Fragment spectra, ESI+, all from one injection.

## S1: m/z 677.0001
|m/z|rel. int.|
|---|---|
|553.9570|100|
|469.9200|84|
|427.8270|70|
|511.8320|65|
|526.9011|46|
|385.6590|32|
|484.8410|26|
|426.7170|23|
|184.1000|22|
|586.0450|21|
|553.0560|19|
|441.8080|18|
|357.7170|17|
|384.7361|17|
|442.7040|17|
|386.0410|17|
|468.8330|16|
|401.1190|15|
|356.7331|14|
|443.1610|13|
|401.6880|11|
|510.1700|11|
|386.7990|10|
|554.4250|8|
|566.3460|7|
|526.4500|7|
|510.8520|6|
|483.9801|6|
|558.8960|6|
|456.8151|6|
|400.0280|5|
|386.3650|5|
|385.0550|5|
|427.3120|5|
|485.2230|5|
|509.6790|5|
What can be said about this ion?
Reads as inorganic or metal-containing ion. Retention 24.2 min.

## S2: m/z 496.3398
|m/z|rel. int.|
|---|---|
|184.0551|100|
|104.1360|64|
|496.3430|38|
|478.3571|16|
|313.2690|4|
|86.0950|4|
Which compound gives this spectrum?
The ion is C24H51NO7P+. A better scan would help confirm this. Much of the strong signal is not assigned to this ion. Retention 24.2 min.

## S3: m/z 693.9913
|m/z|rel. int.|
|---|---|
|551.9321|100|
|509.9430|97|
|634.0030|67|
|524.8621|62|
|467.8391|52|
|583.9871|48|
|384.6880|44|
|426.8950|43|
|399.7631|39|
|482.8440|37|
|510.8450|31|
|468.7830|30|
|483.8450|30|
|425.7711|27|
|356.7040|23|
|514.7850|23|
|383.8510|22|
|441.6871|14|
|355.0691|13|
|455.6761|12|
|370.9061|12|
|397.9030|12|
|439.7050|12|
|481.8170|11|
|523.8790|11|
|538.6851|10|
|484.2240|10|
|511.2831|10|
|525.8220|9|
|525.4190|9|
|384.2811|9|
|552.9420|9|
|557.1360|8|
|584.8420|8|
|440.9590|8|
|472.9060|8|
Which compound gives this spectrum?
Reads as inorganic or metal-containing ion. Retention 24.2 min.

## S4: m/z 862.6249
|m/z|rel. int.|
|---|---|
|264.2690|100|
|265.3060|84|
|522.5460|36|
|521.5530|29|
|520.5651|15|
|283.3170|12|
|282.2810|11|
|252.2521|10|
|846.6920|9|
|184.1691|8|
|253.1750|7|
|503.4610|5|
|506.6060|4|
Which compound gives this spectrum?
Best ion formula, uncertain: C46H88NO13+. Retention 24.2 min.

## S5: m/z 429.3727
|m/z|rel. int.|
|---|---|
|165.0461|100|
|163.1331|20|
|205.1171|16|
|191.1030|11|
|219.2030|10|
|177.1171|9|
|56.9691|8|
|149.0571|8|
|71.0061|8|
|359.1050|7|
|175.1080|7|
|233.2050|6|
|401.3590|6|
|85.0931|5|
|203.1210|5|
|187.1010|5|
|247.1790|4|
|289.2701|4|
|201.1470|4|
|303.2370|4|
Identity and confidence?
The ion is C29H49O2+. A better scan would help confirm this. Much of the strong signal is not assigned to this ion. Retention 24.2 min.

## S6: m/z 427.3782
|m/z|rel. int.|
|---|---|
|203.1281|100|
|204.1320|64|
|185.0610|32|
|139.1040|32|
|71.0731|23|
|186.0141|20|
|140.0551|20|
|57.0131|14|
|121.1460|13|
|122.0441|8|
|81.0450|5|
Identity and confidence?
Best ion formula, uncertain: C26H51O4+. Much of the strong signal is not assigned to this ion. Retention 24.2 min.

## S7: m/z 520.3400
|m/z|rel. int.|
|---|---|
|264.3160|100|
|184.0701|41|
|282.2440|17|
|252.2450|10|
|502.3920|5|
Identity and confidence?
Best ion formula, uncertain: C26H51NO7P+. Much of the strong signal is not assigned to this ion. Retention 24.2 min.

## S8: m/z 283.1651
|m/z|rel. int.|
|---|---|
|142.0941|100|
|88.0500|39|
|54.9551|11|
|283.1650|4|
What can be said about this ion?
Best ion formula, uncertain: C14H23N2O4+. A better scan would help confirm this. Retention 24.2 min.

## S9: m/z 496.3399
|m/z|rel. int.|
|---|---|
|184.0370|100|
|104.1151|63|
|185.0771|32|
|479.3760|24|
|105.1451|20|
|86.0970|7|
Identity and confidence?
The ion is C24H51NO7P+. A better scan would help confirm this. Retention 24.2 min.

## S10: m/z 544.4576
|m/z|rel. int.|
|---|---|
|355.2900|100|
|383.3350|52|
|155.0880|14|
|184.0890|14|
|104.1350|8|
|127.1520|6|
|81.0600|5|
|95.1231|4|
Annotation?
Best ion formula, uncertain: C31H62NO6+. Retention 24.2 min.

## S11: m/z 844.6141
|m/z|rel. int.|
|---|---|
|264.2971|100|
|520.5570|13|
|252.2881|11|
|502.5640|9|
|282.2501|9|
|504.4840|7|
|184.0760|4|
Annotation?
Best ion formula, uncertain: C46H86NO12+. Another ion of the same compound would help confirm this. Much of the strong signal is not assigned to this ion. Retention 24.2 min.

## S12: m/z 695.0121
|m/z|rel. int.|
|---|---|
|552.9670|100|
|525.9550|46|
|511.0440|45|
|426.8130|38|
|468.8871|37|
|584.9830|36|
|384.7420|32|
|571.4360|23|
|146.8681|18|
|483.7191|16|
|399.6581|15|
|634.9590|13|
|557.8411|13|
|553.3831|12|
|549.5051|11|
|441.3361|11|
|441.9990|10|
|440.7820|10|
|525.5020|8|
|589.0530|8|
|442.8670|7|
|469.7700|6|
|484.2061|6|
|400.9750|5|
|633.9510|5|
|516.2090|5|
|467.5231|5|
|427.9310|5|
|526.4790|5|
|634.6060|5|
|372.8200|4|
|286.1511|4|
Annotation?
Reads as inorganic or metal-containing ion. Retention 24.2 min.

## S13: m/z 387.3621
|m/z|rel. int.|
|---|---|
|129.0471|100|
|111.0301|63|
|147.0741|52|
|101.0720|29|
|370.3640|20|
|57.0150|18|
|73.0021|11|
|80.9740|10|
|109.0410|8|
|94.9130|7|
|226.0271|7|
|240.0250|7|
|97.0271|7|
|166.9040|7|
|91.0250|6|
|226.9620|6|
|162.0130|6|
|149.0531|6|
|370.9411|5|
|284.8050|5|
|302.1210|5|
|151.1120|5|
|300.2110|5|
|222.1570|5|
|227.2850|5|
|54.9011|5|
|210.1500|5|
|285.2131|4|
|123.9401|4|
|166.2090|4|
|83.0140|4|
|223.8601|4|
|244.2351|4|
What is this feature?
The ion is C27H47O+. A better scan would help confirm this. Much of the strong signal is not assigned to this ion. Retention 24.3 min.

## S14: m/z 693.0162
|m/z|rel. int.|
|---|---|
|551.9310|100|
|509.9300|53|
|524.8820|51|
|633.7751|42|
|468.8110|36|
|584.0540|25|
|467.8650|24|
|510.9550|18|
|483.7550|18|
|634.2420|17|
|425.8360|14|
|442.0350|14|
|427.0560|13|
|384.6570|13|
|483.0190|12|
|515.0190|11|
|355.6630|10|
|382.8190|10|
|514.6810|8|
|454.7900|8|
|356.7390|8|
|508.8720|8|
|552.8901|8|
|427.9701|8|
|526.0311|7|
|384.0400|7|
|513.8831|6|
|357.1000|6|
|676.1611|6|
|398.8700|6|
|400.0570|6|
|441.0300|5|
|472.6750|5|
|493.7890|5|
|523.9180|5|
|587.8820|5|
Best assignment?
Reads as inorganic or metal-containing ion. Retention 24.3 min.

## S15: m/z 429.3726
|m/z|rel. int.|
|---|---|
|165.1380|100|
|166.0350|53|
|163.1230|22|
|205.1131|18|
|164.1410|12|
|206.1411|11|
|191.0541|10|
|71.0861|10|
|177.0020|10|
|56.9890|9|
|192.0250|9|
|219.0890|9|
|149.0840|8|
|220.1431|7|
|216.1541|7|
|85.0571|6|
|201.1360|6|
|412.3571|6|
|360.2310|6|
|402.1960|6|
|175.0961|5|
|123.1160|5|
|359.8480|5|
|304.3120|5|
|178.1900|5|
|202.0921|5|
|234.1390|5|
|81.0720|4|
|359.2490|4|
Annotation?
The ion is C29H49O2+. A better scan would help confirm this. Much of the strong signal is not assigned to this ion. Retention 24.3 min.

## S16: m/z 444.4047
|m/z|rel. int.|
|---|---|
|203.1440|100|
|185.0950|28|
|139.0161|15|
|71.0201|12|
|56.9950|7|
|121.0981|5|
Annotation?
The ion is C26H54NO4+. A better scan would help confirm this. Retention 24.3 min.

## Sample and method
Sample origin: Homo sapiens
Instrument: Orbitrap Eclipse
This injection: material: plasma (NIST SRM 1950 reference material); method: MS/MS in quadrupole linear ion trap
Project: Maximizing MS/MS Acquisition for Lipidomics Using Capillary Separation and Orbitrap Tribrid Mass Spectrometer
